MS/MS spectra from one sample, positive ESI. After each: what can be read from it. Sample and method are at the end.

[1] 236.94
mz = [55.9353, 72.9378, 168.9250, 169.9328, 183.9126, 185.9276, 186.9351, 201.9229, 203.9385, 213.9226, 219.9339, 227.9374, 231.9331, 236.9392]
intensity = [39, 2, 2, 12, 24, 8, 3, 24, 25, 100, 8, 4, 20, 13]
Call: Reads as inorganic or metal-containing ion. Elutes at 2.5 min.

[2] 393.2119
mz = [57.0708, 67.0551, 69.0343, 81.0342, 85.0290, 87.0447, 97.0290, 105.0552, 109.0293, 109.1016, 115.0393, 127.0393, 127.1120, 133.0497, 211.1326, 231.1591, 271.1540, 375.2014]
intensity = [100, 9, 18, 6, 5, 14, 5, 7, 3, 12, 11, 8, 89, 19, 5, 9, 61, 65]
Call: Low-mass fragments fit 133.0497 C5H9O4+, 127.1120 C8H15O+, 127.0393 C6H7O3+, 115.0393 C5H7O3+, 109.1016 C8H13+, 105.0552 C4H9O3+, 87.0447 C4H7O2+, 85.0290 C4H5O2+. No confident formula. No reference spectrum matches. Elutes at 2.5 min.

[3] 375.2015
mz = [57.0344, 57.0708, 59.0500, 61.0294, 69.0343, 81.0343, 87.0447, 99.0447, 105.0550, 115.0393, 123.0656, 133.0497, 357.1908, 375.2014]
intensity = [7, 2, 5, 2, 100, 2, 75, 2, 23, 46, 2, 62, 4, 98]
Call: Low-mass fragments fit 133.0497 C5H9O4+, 115.0393 C5H7O3+, 105.0550 C4H9O3+, 87.0447 C4H7O2+. No confident formula. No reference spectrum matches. Elutes at 2.5 min.

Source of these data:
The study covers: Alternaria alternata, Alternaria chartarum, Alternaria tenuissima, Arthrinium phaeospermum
MS platform: Q Exactive Plus
Preparation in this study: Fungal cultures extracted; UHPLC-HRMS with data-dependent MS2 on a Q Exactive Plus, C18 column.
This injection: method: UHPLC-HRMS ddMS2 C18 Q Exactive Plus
Study: environmental fungi dataset 01
Tags: fungi, specialized metabolism, environmental strains
